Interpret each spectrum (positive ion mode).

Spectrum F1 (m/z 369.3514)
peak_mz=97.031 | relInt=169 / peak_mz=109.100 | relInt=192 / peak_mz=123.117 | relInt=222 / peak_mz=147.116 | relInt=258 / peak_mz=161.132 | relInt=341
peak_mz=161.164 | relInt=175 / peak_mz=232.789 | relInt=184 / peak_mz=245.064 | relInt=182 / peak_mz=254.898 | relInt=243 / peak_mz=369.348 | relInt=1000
Tentatively 5-beta-cholestan-3-beta,6-beta-diol, CC(C)CCCC(C)C1CCC2C3CC(O)C4CC(O)CCC4(C)C3CCC12C or a related isomer (C27H48O2, [M+H-2H2O]+). Likely class: Steroids and steroid derivatives. A better scan would help confirm this.
Peaks:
- m/z 369.348 precursor
- m/z 161.132 C12H17+
- m/z 147.116 C11H15+
- m/z 123.117 C9H15+
- m/z 109.100 C8H13+

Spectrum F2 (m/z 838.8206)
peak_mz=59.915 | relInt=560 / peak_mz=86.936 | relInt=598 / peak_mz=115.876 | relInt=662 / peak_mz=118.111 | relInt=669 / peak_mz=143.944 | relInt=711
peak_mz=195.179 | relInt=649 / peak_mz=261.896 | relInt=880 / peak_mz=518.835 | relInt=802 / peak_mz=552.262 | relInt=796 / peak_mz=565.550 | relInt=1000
Tentative composition C53H108NO5+. A better scan would help confirm this. Some main peaks are unassigned, so the spectrum may be mixed.

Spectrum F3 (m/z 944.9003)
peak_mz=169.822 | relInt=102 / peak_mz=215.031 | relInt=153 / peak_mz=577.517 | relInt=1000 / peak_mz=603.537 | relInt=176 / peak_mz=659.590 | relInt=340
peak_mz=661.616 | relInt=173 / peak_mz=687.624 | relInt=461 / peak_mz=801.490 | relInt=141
Tentative composition C61H118NO5+.
Peaks:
- m/z 687.624 C45H83O4+
- m/z 577.517 C37H69O4+

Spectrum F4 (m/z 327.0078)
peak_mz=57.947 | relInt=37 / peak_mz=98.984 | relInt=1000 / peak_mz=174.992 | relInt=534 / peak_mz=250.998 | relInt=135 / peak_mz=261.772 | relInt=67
Tentative composition C9H19Cl3O4P+.
Structure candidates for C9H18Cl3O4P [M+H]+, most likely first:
- Tris(2-chloropropyl) phosphate, CC(Cl)COP(=O)(OCC(C)Cl)OCC(C)Cl: 39%
- Tris(1-chloro-2-propyl)phosphate, CC(CCl)OP(=O)(OC(C)CCl)OC(C)CCl: 17%
- bis(1-chloropropan-2-yl) 2-chloropropyl phosphate, CC(Cl)COP(=O)(OC(C)CCl)OC(C)CCl: 6%
- 1-chloropropan-2-yl bis(2-chloropropyl) phosphate, CC(Cl)COP(=O)(OCC(C)Cl)OC(C)CCl: 4%
- Tris(3-chloropropyl) phosphate, O=P(OCCCCl)(OCCCCl)OCCCCl: 4%
- not listed: 30%

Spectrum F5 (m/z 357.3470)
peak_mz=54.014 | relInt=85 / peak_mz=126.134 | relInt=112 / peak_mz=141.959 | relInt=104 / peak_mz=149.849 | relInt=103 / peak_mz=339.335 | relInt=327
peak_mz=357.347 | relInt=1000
Tentative composition C21H45N2O2+.

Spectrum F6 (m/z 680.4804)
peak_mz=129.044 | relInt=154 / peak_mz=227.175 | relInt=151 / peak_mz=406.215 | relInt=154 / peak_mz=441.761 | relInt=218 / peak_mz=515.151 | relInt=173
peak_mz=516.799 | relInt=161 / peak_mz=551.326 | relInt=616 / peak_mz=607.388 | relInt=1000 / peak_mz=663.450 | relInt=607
Tentatively Tris(2,4-di-tert-butylphenyl)phosphate, CC(C)(C)c1ccc(OP(=O)(Oc2ccc(C(C)(C)C)cc2C(C)(C)C)Oc2ccc(C(C)(C)C)cc2C(C)(C)C)c(C(C)(C)C)c1 (C42H63O4P, [M+NH4]+).
Structure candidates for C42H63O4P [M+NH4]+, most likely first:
- Tris(2,4-di-tert-butylphenyl)phosphate, CC(C)(C)c1ccc(OP(=O)(Oc2ccc(C(C)(C)C)cc2C(C)(C)C)Oc2ccc(C(C)(C)C)cc2C(C)(C)C)c(C(C)(C)C)c1: 61%
- not listed: 39%
Peaks:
- m/z 663.450 C42H64O4P+ (loss of NH3)
- m/z 607.388 C38H56O4P+ (loss of C4H11N)
- m/z 551.326 C34H48O4P+

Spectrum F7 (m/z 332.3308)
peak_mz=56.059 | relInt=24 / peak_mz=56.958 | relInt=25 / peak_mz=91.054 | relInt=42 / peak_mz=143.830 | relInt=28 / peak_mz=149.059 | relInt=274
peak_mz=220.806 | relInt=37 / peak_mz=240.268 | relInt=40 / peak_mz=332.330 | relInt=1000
The ion is C23H42N+.

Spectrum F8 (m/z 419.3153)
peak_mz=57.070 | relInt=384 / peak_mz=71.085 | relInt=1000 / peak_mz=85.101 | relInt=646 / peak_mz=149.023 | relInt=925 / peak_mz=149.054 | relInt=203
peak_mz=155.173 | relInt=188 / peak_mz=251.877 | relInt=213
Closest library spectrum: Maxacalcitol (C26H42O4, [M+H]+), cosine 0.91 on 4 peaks; too weak to name it. Formula candidates: C26H43O4+ (72% of fragment height). Top candidate: [M+H]+ of C26H42O4. Under C26H43O4+: peaks explained: 149.023 C8H5O3+, 85.101 C6H13+, 71.085 C5H11+, 57.070 C4H9+.

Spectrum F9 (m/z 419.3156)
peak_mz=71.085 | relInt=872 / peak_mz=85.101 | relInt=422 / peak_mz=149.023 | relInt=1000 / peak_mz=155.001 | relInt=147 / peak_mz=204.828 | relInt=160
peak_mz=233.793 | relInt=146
Formula candidates: C26H43O4+ (69% of fragment height). Top candidate: [M+H]+ of C26H42O4. Under C26H43O4+: peaks explained: 149.023 C8H5O3+, 85.101 C6H13+, 71.085 C5H11+.

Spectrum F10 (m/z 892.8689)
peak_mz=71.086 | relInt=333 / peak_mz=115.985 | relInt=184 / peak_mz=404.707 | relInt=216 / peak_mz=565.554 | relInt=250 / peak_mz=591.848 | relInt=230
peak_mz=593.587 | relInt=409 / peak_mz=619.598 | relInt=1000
Tentative composition C57H114NO5+.
Peaks:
- m/z 619.598 C41H79O3+
- m/z 593.587 C39H77O3+
- m/z 565.554 C37H73O3+
- m/z 71.086 C5H11+

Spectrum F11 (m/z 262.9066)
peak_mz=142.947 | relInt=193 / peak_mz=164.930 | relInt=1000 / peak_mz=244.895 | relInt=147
Reads as inorganic or metal-containing ion.

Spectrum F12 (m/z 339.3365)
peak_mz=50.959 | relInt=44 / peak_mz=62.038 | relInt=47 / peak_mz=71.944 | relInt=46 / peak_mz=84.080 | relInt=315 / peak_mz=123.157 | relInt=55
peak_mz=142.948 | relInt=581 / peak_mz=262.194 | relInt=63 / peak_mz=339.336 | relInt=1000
Tentative composition C21H43N2O+. Another ion of the same compound would help confirm this.

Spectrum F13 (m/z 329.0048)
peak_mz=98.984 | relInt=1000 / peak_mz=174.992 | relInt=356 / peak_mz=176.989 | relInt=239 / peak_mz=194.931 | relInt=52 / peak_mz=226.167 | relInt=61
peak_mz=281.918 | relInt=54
Tentative composition C9H19Cl3O4P+. What was isolated is the M+2 isotope of that ion.

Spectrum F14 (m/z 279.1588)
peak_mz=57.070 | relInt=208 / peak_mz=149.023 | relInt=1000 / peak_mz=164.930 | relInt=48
Tentatively Dibutyl phthalate, CCCCOC(=O)c1ccccc1C(=O)OCCCC or a related isomer (C16H22O4, [M+H]+). Likely class: Benzene and substituted derivatives.
Structure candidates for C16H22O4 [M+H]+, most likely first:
- Dibutyl phthalate, CCCCOC(=O)c1ccccc1C(=O)OCCCC: 55%
- Diisobutyl phthalate, CC(C)COC(=O)c1ccccc1C(=O)OCC(C)C: 11%
- not listed: 34%
Peaks:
- m/z 149.023 C8H5O3+
- m/z 57.070 C4H9+

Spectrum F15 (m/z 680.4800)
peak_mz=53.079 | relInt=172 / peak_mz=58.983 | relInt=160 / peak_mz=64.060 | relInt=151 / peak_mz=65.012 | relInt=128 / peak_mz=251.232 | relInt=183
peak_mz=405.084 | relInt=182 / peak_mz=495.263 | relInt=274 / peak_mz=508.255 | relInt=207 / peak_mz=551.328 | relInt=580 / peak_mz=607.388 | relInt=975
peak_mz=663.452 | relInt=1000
Tentative composition C42H67NO4P+. Likely class: Organic phosphoric acids and derivatives.
Structure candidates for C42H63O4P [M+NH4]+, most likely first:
- Tris(2,4-di-tert-butylphenyl)phosphate, CC(C)(C)c1ccc(OP(=O)(Oc2ccc(C(C)(C)C)cc2C(C)(C)C)Oc2ccc(C(C)(C)C)cc2C(C)(C)C)c(C(C)(C)C)c1: 30%
- not listed: 70%
Peaks:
- m/z 663.452 C42H64O4P+ (loss of NH3)
- m/z 607.388 C38H56O4P+ (loss of C4H11N)
- m/z 551.328 C34H48O4P+
- m/z 495.263 C30H40O4P+

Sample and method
Source: Homo sapiens
Mass spectrometer: Thermo Q Exactive Orbitrap
Run details: extract: butanol-methanol 1:1; material: prostate cancer cells; strain: CWR22res; genotype: THEM6 overexpression; chromatography: Reversed phase; Acquity CSH C18 (100 x 2.1mm, 1.7um); condition: CWR22res_T6_OE
Dataset: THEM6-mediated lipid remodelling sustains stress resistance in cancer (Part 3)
